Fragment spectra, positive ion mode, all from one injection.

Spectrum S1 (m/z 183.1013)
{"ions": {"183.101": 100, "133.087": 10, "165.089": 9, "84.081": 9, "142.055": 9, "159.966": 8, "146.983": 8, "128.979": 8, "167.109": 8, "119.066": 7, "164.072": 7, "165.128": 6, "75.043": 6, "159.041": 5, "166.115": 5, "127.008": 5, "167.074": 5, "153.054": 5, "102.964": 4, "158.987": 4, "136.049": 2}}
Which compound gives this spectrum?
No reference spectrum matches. No confident formula. By mass alone: 75.043 C3H7O2+. Retention 1.1 min.

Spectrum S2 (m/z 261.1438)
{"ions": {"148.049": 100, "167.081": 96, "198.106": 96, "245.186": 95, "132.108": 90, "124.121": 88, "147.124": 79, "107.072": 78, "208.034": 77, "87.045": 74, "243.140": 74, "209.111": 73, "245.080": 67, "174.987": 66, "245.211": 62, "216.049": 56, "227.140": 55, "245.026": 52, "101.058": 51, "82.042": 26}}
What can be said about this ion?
Tentative composition C11H21N2O5+. This scan alone may not settle the call. Retention 1.0 min.

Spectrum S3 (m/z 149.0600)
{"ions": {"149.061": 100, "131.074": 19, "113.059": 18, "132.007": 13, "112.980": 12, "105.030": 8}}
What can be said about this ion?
Tentative composition C9H9O2+. Retention 1.2 min.

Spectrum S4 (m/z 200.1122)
{"ions": {"91.038": [100, "C3H7O3+ (loss of C3H11NO3)"], "166.105": 24, "97.026": 21, "165.093": 15, "115.078": 12, "173.081": 12, "131.985": 10, "87.047": 10, "92.046": 9, "124.952": 9, "135.080": 9, "167.030": 8, "185.010": 8, "93.037": 8, "140.107": 7, "181.052": 7, "183.107": 7, "90.893": 6, "158.960": 5, "159.962": 4, "181.178": 4}}
What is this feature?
Likely formula C6H14O6 ([M+NH4]+, ion C6H18NO6+). This scan alone may not settle the call. Estimated probability 0.91. Retention 1.4 min.

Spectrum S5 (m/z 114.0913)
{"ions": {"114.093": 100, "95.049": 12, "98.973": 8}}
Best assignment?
The ion is C6H12NO+. Retention 0.9 min.

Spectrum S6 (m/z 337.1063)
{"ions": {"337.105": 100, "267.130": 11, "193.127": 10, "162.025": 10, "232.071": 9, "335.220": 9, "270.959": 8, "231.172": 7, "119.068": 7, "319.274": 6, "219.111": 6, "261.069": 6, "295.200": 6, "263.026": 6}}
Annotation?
Tentative composition C18H18NaO5+. This ion alone may not settle the call. Retention 1.0 min.

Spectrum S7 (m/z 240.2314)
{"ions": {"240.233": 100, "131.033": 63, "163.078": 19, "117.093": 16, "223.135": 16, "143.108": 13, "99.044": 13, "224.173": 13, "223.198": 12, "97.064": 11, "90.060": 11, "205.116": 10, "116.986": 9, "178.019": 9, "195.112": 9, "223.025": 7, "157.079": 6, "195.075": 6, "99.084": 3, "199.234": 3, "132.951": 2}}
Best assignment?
Tentative composition C15H30NO+. This scan alone may not settle the call. Some main peaks are unassigned, so the spectrum may be mixed. Retention 1.0 min.

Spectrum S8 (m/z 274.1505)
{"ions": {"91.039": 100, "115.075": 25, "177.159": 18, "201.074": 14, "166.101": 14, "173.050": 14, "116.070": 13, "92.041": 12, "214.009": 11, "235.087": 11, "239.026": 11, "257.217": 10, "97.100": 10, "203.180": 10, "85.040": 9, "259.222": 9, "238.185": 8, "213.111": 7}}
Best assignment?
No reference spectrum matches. Candidate ion formulas, none certain: C10H20N5O4+, score 0.09. By mass alone: 116.070 C5H10NO2+, 85.040 C3H5N2O+. Retention 0.8 min.

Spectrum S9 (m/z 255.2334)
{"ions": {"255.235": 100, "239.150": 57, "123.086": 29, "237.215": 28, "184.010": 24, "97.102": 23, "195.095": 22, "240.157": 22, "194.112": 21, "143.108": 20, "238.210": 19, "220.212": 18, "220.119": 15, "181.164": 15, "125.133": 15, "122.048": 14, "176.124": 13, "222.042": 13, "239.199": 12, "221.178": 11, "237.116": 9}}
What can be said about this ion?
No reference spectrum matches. No confident formula. By mass alone: 143.108 C8H15O2+, 125.133 C9H17+, 97.102 C7H13+. Retention 1.3 min.

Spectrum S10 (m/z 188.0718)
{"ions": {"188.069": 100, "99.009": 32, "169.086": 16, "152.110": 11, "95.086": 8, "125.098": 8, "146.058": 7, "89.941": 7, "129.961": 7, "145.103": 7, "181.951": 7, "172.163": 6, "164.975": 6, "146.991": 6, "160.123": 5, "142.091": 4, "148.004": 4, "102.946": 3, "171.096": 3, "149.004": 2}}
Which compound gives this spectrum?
The ion is C11H10NO2+. This scan alone may not settle the call. Retention 1.0 min.

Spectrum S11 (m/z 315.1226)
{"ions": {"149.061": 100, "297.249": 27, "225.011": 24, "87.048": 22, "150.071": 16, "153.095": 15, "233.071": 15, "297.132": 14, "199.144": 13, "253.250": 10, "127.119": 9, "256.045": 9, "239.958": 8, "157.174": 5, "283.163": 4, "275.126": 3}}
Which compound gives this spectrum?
Tentative composition C18H19O5+. Some main peaks are unassigned, so the spectrum may be mixed. Retention 1.2 min.

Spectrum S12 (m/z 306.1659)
{"ions": {"175.071": [100, "C6H11N2O4+ (loss of C6H13NO2)"], "306.164": [58, "precursor"], "219.133": [44, "C9H19N2O4+ (loss of C3H5NO2)"], "147.077": [23, "C5H11N2O3+ (loss of C7H13NO3)"], "184.118": 17, "270.148": 14, "283.060": 11, "225.057": 11, "133.108": 10, "289.142": 10, "100.085": 10, "173.126": 10, "288.163": 10, "220.142": 9, "287.172": 9, "127.040": [9, "C6H7O3+ (loss of C6H17N3O3)"], "162.042": 9, "176.069": [9, "C10H10NO2+ (loss of C2H14N2O4)"], "271.137": 9, "157.057": 8, "165.049": 8, "203.119": 8, "132.100": 8, "287.019": 7, "287.047": 7, "221.032": 7, "229.118": [7, "C10H17N2O4+ (loss of C2H7NO2)"], "129.063": 7, "243.229": 7, "291.244": 7, "287.107": 6, "218.878": 5, "102.059": 5, "174.084": 4, "247.056": 4, "177.077": 3}}
What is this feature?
Likely formula C12H23N3O6 ([M+H]+, ion C12H24N3O6+). This scan alone may not settle the call. Estimated probability 0.74. Retention 0.9 min.
Chance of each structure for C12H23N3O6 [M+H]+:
14% Ser-Ser-Leu, CC(C)CC(NC(=O)C(CO)NC(=O)C(N)CO)C(=O)O
10% Ser-Ser-Ile, CCC(C)C(NC(=O)C(CO)NC(=O)C(N)CO)C(=O)O
8% Leu-Ser-Ser, CC(C)CC(N)C(=O)NC(CO)C(=O)NC(CO)C(=O)O
68% something else

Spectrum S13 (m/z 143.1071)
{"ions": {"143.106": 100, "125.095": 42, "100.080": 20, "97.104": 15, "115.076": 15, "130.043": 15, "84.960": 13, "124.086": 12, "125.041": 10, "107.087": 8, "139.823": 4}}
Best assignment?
Likely formula C8H14O2 ([M+H]+, ion C8H15O2+). Retention 1.5 min.

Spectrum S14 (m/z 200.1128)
{"ions": {"91.039": [100, "C3H7O3+ (loss of C3H11NO3)"], "166.109": 36, "75.044": [15, "C3H7O2+ (loss of C3H11NO4)"], "92.046": 10, "181.087": 8, "176.043": 8, "169.055": 8, "88.072": 8, "183.101": 6, "141.089": 6, "97.099": 5, "155.073": 4, "165.086": 3}}
Identity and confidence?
Tentative composition C6H18NO6+. This scan alone may not settle the call. Estimated probability 0.73. Retention 0.8 min.

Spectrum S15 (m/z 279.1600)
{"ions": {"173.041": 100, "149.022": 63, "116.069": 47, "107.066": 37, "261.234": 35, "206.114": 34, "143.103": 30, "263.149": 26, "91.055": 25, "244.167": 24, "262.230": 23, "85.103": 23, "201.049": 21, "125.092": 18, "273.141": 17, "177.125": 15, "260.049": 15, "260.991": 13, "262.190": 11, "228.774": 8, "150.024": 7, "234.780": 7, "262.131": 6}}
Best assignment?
Tentative composition C16H23O4+. This scan alone may not settle the call. Some main peaks are unassigned, so the spectrum may be mixed. Retention 1.1 min.

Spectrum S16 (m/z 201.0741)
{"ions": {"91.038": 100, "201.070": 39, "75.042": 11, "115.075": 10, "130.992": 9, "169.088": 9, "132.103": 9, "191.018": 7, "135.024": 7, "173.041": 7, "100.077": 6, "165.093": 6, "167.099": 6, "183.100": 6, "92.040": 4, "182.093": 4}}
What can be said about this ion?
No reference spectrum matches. No confident formula. By mass alone: 91.038 C3H7O3+. Retention 1.1 min.

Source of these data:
Sample origin: Homo sapiens
MS platform: maXis
Study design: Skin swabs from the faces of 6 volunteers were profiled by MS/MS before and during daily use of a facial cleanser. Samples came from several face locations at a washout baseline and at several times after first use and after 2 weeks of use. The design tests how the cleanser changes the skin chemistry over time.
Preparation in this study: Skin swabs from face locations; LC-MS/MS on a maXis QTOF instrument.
Time: day 14, 24 hours after use
Treatment: Colgate facial cleanser
Material: facial skin swab
Dataset: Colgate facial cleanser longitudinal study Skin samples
